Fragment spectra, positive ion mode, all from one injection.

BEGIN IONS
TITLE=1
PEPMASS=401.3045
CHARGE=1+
81.070 26 C6H9+
95.086 19 C7H11+
101.060 25 C5H9O2+
105.070 19 C8H9+
107.086 23 C8H11+
109.101 22 C8H13+
119.086 27 C9H11+
121.101 29 C9H13+
129.091 21 C7H13O2+
133.101 27 C10H13+
135.117 25 C10H15+
145.101 22 C11H13+
147.117 46 C11H15+
149.133 31 C11H17+
159.117 51 C12H15+
161.132 52 C12H17+
171.116 21 C13H15+
173.133 28 C13H17+
175.112 17 C12H15O+
175.148 25 C13H19+
177.128 17 C12H17O+
199.148 30 C15H19+
213.164 24 C16H21+
319.242 25 C24H31+ loss of C2H10O3
337.254 45 C24H33O+ loss of C2H8O2
355.263 21 C24H35O2+ loss of C2H6O
383.295 100 C26H39O2+ loss of H2O
401.301 34 C26H41O3+ (precursor)
END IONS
Tentatively CCOC(=O)CCC(C)C1CCC2C3C(O)C(O)C4CC(O)CCC4(C)C3CCC12C (C26H44O5, [M+H-2H2O]+). Retention 5.6 min.
Possible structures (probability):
  CCOC(=O)CCC(C)C1CCC2C3C(O)C(O)C4CC(O)CCC4(C)C3CCC12C as [M+H-2H2O]+: 56%
  CCOC(=O)CCC(C)C1CCC2C3C=CC4=CC(O)CCC4(C)C3CCC12C as [M+H]+: 4%
  not listed: 40%

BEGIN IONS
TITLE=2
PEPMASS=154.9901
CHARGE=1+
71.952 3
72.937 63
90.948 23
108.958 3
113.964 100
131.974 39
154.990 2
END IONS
Reads as inorganic or metal-containing ion. Retention 5.5 min.

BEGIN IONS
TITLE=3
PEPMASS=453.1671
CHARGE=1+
69.070 6 C5H9+
81.070 13 C6H9+
83.050 6
95.086 33 C7H11+
107.086 15 C8H11+
109.101 22 C8H13+
119.086 10 C9H11+
121.101 13 C9H13+
133.101 10 C10H13+
135.116 8 C10H15+
145.101 8 C11H13+
149.097 10 C10H13O+
151.845 6
157.103 6
161.133 12 C12H17+
173.134 9
187.149 10 C14H19+
189.163 7 C14H21+
195.099 8
197.135 8
201.164 8 C15H21+
203.181 7
209.116 8
267.121 11
281.136 15
401.094 7
435.327 7
453.170 100 C24H30KO6+ (precursor)
END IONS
Ion formula probably C24H30KO6+. This scan alone may not settle the call. Retention 5.6 min.

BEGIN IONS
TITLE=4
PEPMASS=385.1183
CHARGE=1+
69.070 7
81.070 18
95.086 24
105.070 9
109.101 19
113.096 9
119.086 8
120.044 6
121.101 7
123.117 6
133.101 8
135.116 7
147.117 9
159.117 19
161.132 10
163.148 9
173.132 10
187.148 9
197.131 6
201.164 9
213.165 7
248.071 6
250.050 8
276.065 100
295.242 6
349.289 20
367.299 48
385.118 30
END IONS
The ion is C23H17N2O4+. This scan alone may not settle the call. Retention 5.5 min.

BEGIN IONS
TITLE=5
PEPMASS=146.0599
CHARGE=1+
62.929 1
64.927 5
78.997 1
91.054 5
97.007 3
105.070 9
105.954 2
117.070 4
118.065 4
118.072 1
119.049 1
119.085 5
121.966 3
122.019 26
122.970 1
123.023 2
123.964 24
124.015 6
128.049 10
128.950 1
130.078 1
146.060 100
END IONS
The ion is C9H8NO+. Retention 5.6 min.

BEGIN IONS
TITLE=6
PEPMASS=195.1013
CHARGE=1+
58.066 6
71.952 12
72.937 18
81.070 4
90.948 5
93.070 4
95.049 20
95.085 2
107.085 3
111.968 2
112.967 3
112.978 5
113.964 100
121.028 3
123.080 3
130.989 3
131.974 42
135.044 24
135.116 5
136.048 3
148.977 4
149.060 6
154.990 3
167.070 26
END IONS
C11H15O3+; most likely C11H14O3 as [M+H]+. No structure assigned. Much of the strong signal is not assigned to this ion. Retention 5.6 min.

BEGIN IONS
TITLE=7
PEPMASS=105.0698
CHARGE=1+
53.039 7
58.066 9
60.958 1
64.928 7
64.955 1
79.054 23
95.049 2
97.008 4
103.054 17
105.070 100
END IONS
The ion is C8H9+. Retention 5.5 min.

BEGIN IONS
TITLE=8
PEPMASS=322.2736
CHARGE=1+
57.070 6 C4H9+
62.060 100 C2H8NO+
67.054 10 C5H7+
71.086 6 C5H11+
81.070 13 C6H9+
91.054 7 C7H7+
93.070 12 C7H9+
95.086 12 C7H11+
101.063 6
107.086 8 C8H11+
109.101 9 C8H13+
121.101 11 C9H13+
131.085 7 C10H11+
135.117 10 C10H15+
159.116 8 C12H15+
322.273 24 C20H36NO2+ (precursor)
END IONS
A weak lead: NAE 18:3, C20H35NO2, [M+H]+. Retention 5.6 min.

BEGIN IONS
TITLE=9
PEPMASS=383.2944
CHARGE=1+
81.070 34 C6H9+
93.070 15 C7H9+
95.085 24 C7H11+
101.060 21 C5H9O2+
102.091 16
105.070 15 C8H9+
107.086 17 C8H11+
109.101 16 C8H13+
119.085 14 C9H11+
121.101 18 C9H13+
129.091 13 C7H13O2+
131.086 14 C10H11+
133.101 22 C10H13+
135.117 14 C10H15+
145.101 20 C11H13+
147.117 28 C11H15+
149.132 13 C11H17+
159.117 42 C12H15+
161.133 30 C12H17+
173.132 21 C13H17+
175.149 15 C13H19+
185.133 17 C14H17+
199.148 19 C15H19+
213.164 23 C16H21+
227.180 13 C17H23+
319.243 15 C24H31+ loss of C2H8O2
337.251 25 C24H33O+ loss of C2H6O
383.294 100 C26H39O2+ (precursor)
END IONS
C26H39O2+; most likely C26H42O4 as [M+H-2H2O]+. No structure assigned. Likely class: Steroids and steroid derivatives. Retention 5.6 min.
Possible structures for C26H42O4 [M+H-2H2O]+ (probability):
  CCOC(=O)CCC(C)C1CCC2C3C(O)CC4=CC(O)CCC4(C)C3CCC12C (in silico): 15%
  not listed: 85%

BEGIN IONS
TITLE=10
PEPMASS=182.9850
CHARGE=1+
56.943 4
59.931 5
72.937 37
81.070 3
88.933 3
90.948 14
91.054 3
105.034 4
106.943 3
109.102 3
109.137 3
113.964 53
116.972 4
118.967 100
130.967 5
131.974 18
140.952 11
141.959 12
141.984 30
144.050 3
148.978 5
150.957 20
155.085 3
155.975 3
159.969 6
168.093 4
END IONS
Reads as inorganic or metal-containing ion. Retention 5.5 min.

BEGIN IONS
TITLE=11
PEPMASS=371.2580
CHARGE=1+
81.070 9 C6H9+
95.086 22 C7H11+
105.070 9 C8H9+
106.074 7
107.086 9 C8H11+
109.102 9 C8H13+
119.086 11 C9H11+
121.101 11 C9H13+
133.101 10 C10H13+
134.105 7
135.117 7 C10H15+
145.102 40 C11H13+
147.117 74 C11H15+
157.102 7 C12H13+
159.117 22 C12H15+
160.120 11
161.133 11 C12H17+
165.127 9 C11H17O+
175.112 7 C12H15O+
185.133 19 C14H17+
199.149 11 C15H19+
213.164 9 C16H21+
268.263 100
307.241 8 C23H31+ loss of CH2O2 + H2O
325.252 92 C23H33O+ loss of CH2O2
326.255 8
335.237 10 C24H31O+ loss of 2 H2O
353.249 26 C24H33O2+ loss of H2O
END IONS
The ion is C24H35O3+. Retention 5.6 min.
Possible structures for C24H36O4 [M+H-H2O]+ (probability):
  3,12-Diketocholanic acid, CC(CCC(=O)O)C1CCC2C3CCC4CC(=O)CCC4(C)C3CC(=O)C12C: 42%
  not listed: 58%

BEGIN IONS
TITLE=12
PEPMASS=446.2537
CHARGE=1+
67.055 3
69.034 3
73.081 3
81.070 5 C6H9+
93.070 6 C7H9+
95.086 5 C7H11+
107.086 7 C8H11+
109.101 3
119.085 100 C9H11+
133.102 3
135.081 29 C9H11O+
137.931 3
159.117 4 C12H15+
199.151 3
253.196 7 C19H25+
269.189 4
280.774 3
287.200 4 C19H27O2+
END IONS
C25H36NO6+; most likely C25H32O6 as [M+NH4]+. No structure assigned. Retention 5.6 min.
Possible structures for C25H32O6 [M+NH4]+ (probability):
  Cc1ccc(C2OC(C(O)CO)C3OC(c4ccc(C)c(C)c4)OC(C)C3O2)cc1C: 13%
  Cc1ccc(C2OC3COC(c4ccc(C(C)C)cc4)OC3C(C(O)CO)O2)cc1C: 9%
  Cc1ccc(C2OCC3OC(c4ccc(C(C)C)cc4)OC(C(O)CO)C3O2)cc1C: 5%
  not listed: 73%

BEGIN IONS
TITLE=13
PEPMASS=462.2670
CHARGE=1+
55.055 9 C4H7+
67.055 12 C5H7+
69.070 9 C5H9+
70.065 34 C4H8N+
81.070 27 C6H9+
93.070 10 C7H9+
95.085 11 C7H11+
105.070 9 C8H9+
107.086 15 C8H11+
119.086 14 C9H11+
121.101 9 C9H13+
125.096 8 C8H13O+
126.022 100 C2H8NO3S+
133.101 11 C10H13+
145.101 9 C11H13+
199.148 14 C15H19+
208.064 27 C7H14NO4S+
209.133 30 C16H17+
211.148 8 C16H19+
213.164 15 C16H21+
225.163 10 C17H21+
227.143 33 C16H19O+
227.180 10 C17H23+
237.164 9 C18H21+
295.240 9
319.242 30 C24H31+
337.252 48 C24H33O+
462.265 79 C26H40NO4S+ (precursor)
END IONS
Ion formula probably C26H40NO4S+. Retention 5.5 min.

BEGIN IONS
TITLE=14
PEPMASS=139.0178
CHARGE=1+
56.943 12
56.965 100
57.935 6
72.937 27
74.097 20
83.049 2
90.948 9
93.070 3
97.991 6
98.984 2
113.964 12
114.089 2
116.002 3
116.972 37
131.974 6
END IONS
Reads as inorganic or metal-containing ion. Retention 5.5 min.

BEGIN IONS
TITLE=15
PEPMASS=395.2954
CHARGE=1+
67.055 12 C5H7+
69.070 13 C5H9+
81.070 29 C6H9+
85.065 16 C5H9O+
93.070 11 C7H9+
95.086 44 C7H11+
97.101 12 C7H13+
105.070 14 C8H9+
107.085 15 C8H11+
109.101 27 C8H13+
119.085 14 C9H11+
121.101 15 C9H13+
131.086 16 C10H11+
133.101 12 C10H13+
143.085 53 C11H11+
145.101 28 C11H13+
147.117 15 C11H15+
157.102 34 C12H13+
159.117 17 C12H15+
171.116 13 C13H15+
173.133 11 C13H17+
199.148 12 C15H19+
211.148 11 C16H19+
251.180 13 C19H23+
253.196 69 C19H25+
313.217 13 C21H29O2+ loss of C6H10
377.281 13
395.294 100 C27H39O2+ (precursor)
END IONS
The ion is C27H39O2+. This scan alone may not settle the call. Retention 5.5 min.

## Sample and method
Species: Mus musculus
Mass spectrometer: Q Exactive
Run details: material: stool; method: C18 reverse phase, positive mode, Q Exactive; extract: methanol-water (1:1); time: necropsy; treatment: MV; latitude and longitude as deposited: 42.06 N, 87.67 W; strain: C57BL/6N; sleep: ad libitum
Data set: ONR Primary - Stool
Repository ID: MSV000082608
